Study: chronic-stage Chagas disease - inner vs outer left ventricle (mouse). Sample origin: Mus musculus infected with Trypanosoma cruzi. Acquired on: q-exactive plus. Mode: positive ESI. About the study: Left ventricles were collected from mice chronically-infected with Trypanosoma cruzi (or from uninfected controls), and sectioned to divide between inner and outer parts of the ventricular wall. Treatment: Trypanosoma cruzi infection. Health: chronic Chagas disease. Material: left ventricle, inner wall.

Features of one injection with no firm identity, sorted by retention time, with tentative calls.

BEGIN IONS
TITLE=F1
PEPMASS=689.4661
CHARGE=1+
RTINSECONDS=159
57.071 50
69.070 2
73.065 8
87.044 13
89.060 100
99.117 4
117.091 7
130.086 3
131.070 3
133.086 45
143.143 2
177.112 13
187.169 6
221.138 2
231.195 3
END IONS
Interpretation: Ion formula probably C33H69O14+. This ion alone may not settle the call. Estimated probability 0.75.
Peak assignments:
  57.071: C4H9+
  73.065: C4H9O+
  87.044: C4H7O2+
  89.060: C4H9O2+
  99.117: C7H15+
  117.091: C6H13O2+
  187.169: C11H23O2+

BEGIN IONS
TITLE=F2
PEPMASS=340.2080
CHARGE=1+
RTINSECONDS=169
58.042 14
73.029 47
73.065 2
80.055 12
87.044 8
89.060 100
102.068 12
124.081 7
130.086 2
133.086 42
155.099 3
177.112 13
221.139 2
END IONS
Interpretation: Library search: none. Formula: undetermined. Fragments with one fitting formula: 89.060 C4H9O2+, 87.044 C4H7O2+, 73.029 C3H5O2+.

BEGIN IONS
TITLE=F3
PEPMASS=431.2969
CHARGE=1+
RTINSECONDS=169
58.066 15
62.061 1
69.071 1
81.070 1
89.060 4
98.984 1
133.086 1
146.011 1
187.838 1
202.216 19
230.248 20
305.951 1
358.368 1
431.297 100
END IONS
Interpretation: The ion is C21H44NaO7+. This ion alone may not settle the call.

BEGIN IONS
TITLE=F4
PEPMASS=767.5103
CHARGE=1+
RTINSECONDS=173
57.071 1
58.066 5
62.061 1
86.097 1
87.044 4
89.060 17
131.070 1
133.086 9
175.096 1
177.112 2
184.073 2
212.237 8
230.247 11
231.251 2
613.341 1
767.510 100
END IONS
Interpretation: C37H76NaO14+; most likely C37H76O14 as [M+Na]+. No structure assigned. This ion alone may not settle the call. Estimated probability 0.77.
Peak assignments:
  57.071: C4H9+
  87.044: C4H7O2+
  89.060: C4H9O2+
  131.070: C6H11O3+
  184.073: C9H12O4+•
  613.341: C26H54NaO14+
  767.510: C37H76NaO14+ precursor

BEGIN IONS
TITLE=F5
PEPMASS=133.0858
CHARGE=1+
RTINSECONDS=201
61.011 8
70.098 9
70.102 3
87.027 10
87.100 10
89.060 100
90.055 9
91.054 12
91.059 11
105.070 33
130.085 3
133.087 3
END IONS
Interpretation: C6H13O3+; most likely C6H12O3 as [M+H]+. No structure assigned. This scan alone may not settle the call. Estimated probability 0.76.
Candidates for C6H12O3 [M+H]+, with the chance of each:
  35% Paraldehyde, CC1OC(C)OC(C)O1
  15% 9-Crown-3, C1COCCOCCO1
  8% 2-(2-ethenoxyethoxy)ethanol, C=COCCOCCO
  42% none of these
Peak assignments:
  89.060: C4H9O2+

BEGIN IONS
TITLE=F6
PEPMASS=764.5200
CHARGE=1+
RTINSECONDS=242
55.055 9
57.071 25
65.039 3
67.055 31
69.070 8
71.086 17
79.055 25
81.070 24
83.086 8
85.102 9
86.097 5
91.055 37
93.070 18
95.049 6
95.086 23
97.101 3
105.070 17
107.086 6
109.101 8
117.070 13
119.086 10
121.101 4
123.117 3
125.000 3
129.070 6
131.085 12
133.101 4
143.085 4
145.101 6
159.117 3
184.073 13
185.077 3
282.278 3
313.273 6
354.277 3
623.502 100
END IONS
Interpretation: The ion is C43H75NO8P+. Estimated probability 1.00.
Peak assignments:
  55.055: C4H7+
  57.071: C4H9+
  67.055: C5H7+
  69.070: C5H9+
  71.086: C5H11+
  79.055: C6H7+
  81.070: C6H9+
  83.086: C6H11+
  85.102: C6H13+
  86.097: C5H12N+
  91.055: C7H7+
  93.070: C7H9+
  95.049: C6H7O+
  95.086: C7H11+
  105.070: C8H9+
  107.086: C8H11+
  109.101: C8H13+
  117.070: C9H9+
  119.086: C9H11+
  129.070: C10H9+
  131.085: C10H11+
  145.101: C11H13+
  184.073: C5H15NO4P+
  313.273: C19H37O3+

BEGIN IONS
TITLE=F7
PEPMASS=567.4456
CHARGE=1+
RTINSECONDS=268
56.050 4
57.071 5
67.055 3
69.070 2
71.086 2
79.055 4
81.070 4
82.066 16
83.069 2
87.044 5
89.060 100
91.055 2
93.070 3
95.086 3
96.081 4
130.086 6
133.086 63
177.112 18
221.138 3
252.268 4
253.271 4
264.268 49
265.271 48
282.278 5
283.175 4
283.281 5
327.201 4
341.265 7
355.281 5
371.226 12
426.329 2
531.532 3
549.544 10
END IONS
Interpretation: Ion formula probably C30H63O9+. This ion alone may not settle the call. Estimated probability 0.88.
Peak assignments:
  57.071: C4H9+
  87.044: C4H7O2+
  89.060: C4H9O2+

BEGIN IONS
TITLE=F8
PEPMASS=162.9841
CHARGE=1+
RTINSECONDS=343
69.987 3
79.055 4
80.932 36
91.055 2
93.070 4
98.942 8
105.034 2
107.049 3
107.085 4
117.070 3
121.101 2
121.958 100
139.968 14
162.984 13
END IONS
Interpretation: Reads as inorganic or metal-containing ion. Estimated probability 0.80.

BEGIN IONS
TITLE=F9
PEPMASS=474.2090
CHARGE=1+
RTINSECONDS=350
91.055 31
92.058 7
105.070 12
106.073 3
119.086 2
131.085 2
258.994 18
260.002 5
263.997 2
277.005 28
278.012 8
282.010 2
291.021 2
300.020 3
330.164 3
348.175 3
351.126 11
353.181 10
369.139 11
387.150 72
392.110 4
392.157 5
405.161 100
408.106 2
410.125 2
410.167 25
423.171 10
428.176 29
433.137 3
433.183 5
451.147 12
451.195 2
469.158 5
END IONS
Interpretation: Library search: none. Formula: undetermined. Fragments with one fitting formula: 105.070 C8H9+, 91.055 C7H7+.

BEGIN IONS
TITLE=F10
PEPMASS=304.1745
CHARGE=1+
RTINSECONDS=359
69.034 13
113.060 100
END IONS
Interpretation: Tentatively C=C(C)C(=O)OCCOCCOCCOC(=O)C(=C)C (C14H22O6, [M+NH4]+). Estimated probability 0.69.
Candidates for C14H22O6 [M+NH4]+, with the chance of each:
  69% C=C(C)C(=O)OCCOCCOCCOC(=O)C(=C)C
  31% none of these
Peak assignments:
  69.034: C4H5O+
  113.060: C6H9O2+

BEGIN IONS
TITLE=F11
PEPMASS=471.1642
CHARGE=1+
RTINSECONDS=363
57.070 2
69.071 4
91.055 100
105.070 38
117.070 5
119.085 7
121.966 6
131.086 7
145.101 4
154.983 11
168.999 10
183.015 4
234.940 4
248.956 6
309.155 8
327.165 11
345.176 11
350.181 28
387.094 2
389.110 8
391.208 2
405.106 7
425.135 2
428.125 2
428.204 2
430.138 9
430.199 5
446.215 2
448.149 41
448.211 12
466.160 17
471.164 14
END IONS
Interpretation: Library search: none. Formula: undetermined. Fragments with one fitting formula: 131.086 C10H11+, 119.085 C9H11+, 117.070 C9H9+, 105.070 C8H9+, 91.055 C7H7+.

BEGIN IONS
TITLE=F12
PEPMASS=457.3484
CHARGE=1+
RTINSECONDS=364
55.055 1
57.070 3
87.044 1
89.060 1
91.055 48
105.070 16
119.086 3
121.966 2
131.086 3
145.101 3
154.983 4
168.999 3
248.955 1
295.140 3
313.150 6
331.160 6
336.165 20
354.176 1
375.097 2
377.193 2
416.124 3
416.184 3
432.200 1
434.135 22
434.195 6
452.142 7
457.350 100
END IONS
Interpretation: Ion formula probably C24H50NaO6+. This ion alone may not settle the call.

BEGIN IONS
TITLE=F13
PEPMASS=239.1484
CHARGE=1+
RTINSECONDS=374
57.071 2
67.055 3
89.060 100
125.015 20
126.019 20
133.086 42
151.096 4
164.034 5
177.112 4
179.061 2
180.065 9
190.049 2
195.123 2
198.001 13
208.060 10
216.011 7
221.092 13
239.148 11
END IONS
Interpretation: Tentatively pentaethylene glycol, OCCOCCOCCOCCOCCO (C10H22O6, [M+H]+). Estimated probability 0.53.
Candidates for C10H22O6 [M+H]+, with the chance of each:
  53% pentaethylene glycol, OCCOCCOCCOCCOCCO
  3% 4-[2-[2-(2-hydroxyethoxy)ethoxy]ethoxy]butane-1,3-diol, OCCOCCOCCOCC(O)CCO
  44% none of these
Peak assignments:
  89.060: C4H9O2+
  239.148: C10H23O6+ precursor
